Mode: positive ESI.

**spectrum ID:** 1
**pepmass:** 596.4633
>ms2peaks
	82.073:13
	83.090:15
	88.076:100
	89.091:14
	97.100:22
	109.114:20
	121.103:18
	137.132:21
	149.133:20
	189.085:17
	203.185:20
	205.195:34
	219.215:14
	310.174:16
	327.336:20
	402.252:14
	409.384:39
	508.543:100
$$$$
Small ions: 97.100 C7H13+, 88.076 C4H10NO+. No confident formula. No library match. Elutes at 13.4 min.

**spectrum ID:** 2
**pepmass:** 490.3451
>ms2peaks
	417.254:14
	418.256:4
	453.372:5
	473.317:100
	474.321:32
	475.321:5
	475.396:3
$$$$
Losses from the precursor: NH3 to 473.317. Formula candidates: C31H44N3O2+, score 0.19. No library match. Elutes at 13.5 min.

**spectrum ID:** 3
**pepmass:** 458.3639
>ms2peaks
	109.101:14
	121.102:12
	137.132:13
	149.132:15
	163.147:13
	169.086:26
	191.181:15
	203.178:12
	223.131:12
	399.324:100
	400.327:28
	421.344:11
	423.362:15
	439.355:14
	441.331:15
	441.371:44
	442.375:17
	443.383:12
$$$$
Best ion formula, uncertain: C29H48NO3+. This ion alone may not settle the call. Elutes at 13.6 min.

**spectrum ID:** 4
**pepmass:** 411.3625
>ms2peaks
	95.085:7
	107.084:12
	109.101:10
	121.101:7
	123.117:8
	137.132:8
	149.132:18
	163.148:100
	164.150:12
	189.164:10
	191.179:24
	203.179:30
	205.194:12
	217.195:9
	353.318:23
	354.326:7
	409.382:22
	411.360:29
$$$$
Best ion formula, uncertain: C29H47O+. This scan alone may not settle the call. Elutes at 13.6 min.

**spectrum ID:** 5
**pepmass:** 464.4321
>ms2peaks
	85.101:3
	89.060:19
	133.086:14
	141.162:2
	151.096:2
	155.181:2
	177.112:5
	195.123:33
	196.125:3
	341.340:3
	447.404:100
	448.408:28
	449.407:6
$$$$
Losses from the precursor: NH3 to 447.404. Tentatively 2-[2-[2-(2-octadecoxyethoxy)ethoxy]ethoxy]ethanol, CCCCCCCCCCCCCCCCCCOCCOCCOCCOCCO or a related isomer (C26H54O5, [M+NH4]+). Class: Organooxygen compounds. Elutes at 13.7 min.
Structure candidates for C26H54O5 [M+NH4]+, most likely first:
2-[2-[2-(2-octadecoxyethoxy)ethoxy]ethoxy]ethanol, CCCCCCCCCCCCCCCCCCOCCOCCOCCOCCO 0.56
something else 0.44

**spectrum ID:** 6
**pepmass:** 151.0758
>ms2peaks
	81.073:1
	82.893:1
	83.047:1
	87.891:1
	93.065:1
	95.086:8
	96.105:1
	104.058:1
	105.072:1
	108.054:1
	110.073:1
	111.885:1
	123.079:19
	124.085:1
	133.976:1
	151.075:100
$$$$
Composition C9H11O2+; not identified further. This scan alone may not settle the call. Elutes at 13.7 min.

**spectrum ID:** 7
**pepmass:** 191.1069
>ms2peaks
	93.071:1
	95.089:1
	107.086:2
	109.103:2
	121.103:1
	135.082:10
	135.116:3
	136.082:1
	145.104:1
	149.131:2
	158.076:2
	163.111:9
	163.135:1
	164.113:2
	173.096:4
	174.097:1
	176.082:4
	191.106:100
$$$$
Losses from the precursor: H2O to 173.096, CO to 163.111. C12H15O2+; most likely C12H14O2 as [M+H]+. No structure assigned. Elutes at 13.7 min.

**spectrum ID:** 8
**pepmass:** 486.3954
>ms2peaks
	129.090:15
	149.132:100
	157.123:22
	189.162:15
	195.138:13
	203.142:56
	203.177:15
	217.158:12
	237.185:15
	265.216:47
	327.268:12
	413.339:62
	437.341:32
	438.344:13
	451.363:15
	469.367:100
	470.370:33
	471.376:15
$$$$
Losses from the precursor: NH3 to 469.367. Peaks explained: 469.367 C31H49O3+, 437.341 C30H45O2+, 413.339 C28H45O2+, 265.216 C17H29O2+, 203.142 C14H19O+, 157.123 C9H17O2+. Best ion formula, uncertain: C31H52NO3+. Elutes at 13.8 min.
Structure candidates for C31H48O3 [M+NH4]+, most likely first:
C=C(C)C1CCC2(C(=O)OC)CCC3(C)C(CCC4C5(C)CC(=O)CC(C)(C)C5CCC43C)C12 0.06
methyl betulonate, C=C(C)C1CCC2(C(=O)OC)CCC3(C)C(CCC4C5(C)CCC(=O)C(C)(C)C5CCC43C)C12 0.06
CC1CCC2(C)C(CCC3(C)C2CC=C2C4CC(C)(C)CCC4(C(=O)O)CCC23C)C1(C)C=O 0.04
COC(=O)C12CCC(C)(C)CC1C1=CCC3C4(C)CC=CC(C)(C)C4CCC3(C)C1(C)CC2O 0.04
something else 0.80

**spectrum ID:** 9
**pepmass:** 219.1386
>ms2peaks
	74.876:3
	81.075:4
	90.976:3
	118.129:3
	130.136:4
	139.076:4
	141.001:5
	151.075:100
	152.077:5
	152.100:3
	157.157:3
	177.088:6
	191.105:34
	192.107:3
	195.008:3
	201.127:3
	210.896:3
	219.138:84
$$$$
Losses from the precursor: C5H8 to 151.075. Formula candidates: C14H19O2+, score 0.94. Assuming C14H19O2+: fragments: 191.105 C12H15O2+, 151.075 C9H11O2+. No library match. Elutes at 13.8 min.

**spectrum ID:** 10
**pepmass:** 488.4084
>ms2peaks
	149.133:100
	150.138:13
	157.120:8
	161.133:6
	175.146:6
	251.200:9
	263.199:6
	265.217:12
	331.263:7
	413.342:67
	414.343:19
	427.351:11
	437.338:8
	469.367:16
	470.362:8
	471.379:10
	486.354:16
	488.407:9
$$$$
Fragments: 471.379 C31H51O3+, 413.342 C28H45O2+, 331.263 C22H35O2+, 265.217 C17H29O2+, 251.200 C16H27O2+, 175.146 C13H19+. Best ion formula, uncertain: C31H54NO3+. Elutes at 13.8 min.

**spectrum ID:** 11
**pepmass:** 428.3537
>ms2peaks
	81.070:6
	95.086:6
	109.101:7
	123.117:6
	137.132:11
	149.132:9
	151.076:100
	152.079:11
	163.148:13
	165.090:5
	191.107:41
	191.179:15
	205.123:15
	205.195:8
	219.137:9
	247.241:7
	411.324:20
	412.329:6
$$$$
Losses from the precursor: NH3 to 411.324. Assigned ions: 411.324 C28H43O2+, 205.123 C13H17O2+, 191.107 C12H15O2+, 151.076 C9H11O2+. [M+NH4]+ of C28H42O2; probably gamma-Tocotrienol, CC(C)=CCCC(C)=CCCC(C)=CCCC1(C)CCc2cc(O)c(C)c(C)c2O1 or a near isomer. Elutes at 13.8 min.
Structure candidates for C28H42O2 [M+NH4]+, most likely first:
gamma-Tocotrienol, CC(C)=CCCC(C)=CCCC(C)=CCCC1(C)CCc2cc(O)c(C)c(C)c2O1 0.18
beta-Tocotrienol, CC(C)=CCCC(C)=CCCC(C)=CCCC1(C)CCc2c(C)c(O)cc(C)c2O1 0.18
CC(C)=CCCC(C)=CCCC(C)=CCCC1(C)CCc2c(cc(C)c(O)c2C)O1 0.04
COc1ccc2c(c1C)CCC(C)(CCC=C(C)CCC=C(C)CCC=C(C)C)O2 0.03
something else 0.57

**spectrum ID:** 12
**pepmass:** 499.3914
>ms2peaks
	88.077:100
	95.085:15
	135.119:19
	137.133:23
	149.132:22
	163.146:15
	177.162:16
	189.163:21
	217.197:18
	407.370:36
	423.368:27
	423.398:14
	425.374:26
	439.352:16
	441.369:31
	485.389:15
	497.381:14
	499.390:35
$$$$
Best ion formula, uncertain: C31H51N2O3+. This ion alone may not settle the call. Elutes at 13.8 min.

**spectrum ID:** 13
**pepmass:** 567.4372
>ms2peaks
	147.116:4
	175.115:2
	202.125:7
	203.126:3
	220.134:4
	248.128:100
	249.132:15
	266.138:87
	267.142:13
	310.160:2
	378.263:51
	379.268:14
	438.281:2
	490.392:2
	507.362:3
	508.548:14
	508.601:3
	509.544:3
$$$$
Assigned ions: 266.138 C14H20NO4+, 248.128 C14H18NO3+. C32H59N2O6+; most likely C32H55NO6 as [M+NH4]+. No structure assigned. Elutes at 13.8 min.

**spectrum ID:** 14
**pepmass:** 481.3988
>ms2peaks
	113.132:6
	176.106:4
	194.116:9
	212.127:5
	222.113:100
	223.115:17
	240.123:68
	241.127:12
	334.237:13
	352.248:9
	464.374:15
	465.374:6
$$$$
Losses from the precursor: NH3 to 464.374. Peaks explained: 464.374 C28H50NO4+, 352.248 C20H34NO4+, 240.123 C12H18NO4+, 222.113 C12H16NO3+. C28H53N2O4+; most likely C28H49NO4 as [M+NH4]+. No structure assigned. Class: Fatty Acyls. Elutes at 13.9 min.

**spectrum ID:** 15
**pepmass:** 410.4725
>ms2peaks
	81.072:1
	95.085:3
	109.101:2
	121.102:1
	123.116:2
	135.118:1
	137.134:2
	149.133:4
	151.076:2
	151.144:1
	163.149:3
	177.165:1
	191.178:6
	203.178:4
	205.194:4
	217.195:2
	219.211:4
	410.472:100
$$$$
Formula candidates: C28H60N+, score 0.70. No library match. Elutes at 13.9 min.

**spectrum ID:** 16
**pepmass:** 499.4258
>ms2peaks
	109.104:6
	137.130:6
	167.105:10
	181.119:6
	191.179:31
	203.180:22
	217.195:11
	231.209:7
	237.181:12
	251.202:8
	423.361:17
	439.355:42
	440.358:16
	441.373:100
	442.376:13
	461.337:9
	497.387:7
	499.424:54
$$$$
Best ion formula, uncertain: C32H55N2O2+. This ion alone may not settle the call. Elutes at 13.9 min.

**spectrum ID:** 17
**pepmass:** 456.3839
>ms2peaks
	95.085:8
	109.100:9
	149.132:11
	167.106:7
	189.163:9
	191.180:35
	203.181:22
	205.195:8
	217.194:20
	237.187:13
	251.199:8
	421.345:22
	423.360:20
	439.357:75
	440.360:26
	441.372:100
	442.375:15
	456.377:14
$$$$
Losses from the precursor: NH3 to 439.357, H2O + NH3 to 421.345. Fragments: 439.357 C30H47O2+, 421.345 C30H45O+, 217.194 C16H25+. Best ion formula, uncertain: C30H50NO2+. Elutes at 13.9 min.

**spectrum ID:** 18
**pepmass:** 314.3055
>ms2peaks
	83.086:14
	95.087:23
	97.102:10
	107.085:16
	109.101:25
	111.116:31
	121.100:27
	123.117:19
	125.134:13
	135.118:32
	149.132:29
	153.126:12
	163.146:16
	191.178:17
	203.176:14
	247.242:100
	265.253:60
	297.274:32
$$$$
Assigned ions: 265.253 C18H33O+, 247.242 C18H31+. A weak lead: FA 18:1 methyl ester, C19H36O2, [M+NH4]+. Elutes at 14.0 min.

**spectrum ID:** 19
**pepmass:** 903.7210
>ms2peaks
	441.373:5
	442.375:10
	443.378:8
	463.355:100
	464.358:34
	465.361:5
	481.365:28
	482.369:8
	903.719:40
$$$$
Best ion formula, uncertain: C60H96NaO4+. Elutes at 14.0 min.

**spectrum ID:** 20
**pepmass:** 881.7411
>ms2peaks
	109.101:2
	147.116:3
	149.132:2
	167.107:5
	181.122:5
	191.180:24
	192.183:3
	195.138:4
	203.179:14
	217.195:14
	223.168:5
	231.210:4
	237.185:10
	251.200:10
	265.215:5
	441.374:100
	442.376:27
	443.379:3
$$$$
Best ion formula, uncertain: C60H97O4+. This ion alone may not settle the call. Elutes at 14.0 min.

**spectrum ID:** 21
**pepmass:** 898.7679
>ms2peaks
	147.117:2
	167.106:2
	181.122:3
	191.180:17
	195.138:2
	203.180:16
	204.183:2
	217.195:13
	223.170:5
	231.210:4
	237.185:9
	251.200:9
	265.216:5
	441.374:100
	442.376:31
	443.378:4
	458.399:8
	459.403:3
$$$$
C60H100NO4+; most likely C30H48O2 as [2M+NH4]+. No structure assigned. This ion alone may not settle the call. Elutes at 14.0 min.

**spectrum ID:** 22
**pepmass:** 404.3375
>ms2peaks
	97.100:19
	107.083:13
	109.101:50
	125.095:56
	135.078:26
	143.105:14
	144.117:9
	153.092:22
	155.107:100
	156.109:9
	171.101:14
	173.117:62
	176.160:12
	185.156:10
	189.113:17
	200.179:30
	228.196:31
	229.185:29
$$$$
Peaks explained: 228.196 C13H26NO2+, 173.117 C9H17O3+, 155.107 C9H15O2+, 153.092 C9H13O2+, 125.095 C8H13O+, 109.101 C8H13+. Best ion formula, uncertain: C22H46NO5+. Elutes at 14.1 min.

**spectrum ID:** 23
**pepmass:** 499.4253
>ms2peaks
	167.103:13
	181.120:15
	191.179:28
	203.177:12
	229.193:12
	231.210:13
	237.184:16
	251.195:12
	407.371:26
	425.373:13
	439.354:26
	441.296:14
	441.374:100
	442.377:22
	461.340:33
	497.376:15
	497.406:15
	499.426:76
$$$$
Best ion formula, uncertain: C32H55N2O2+. This ion alone may not settle the call. Elutes at 14.3 min.

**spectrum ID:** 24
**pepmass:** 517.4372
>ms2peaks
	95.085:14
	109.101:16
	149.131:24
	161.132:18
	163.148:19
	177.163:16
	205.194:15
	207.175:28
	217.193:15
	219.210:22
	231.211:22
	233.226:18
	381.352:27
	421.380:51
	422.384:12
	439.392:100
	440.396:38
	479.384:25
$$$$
Losses from the precursor: C6H6 to 439.392. Best ion formula, uncertain: C32H57N2O3+. This ion alone may not settle the call. Elutes at 14.5 min.

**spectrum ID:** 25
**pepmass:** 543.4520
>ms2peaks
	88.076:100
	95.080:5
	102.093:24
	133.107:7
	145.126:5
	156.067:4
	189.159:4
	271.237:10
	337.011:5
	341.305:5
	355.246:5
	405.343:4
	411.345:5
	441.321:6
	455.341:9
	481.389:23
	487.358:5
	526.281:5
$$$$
Small ions: 102.093 C5H12NO+, 88.076 C4H10NO+. Formula candidates: C34H59N2O3+, score 0.20. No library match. Elutes at 14.5 min.

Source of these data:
Organism: Euphorbia platyclada
MS platform: Maxis II q-TOF
Preparation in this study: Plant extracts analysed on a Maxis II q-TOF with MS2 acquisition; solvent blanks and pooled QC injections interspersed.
This injection: material: stem
Project: Various plant parts
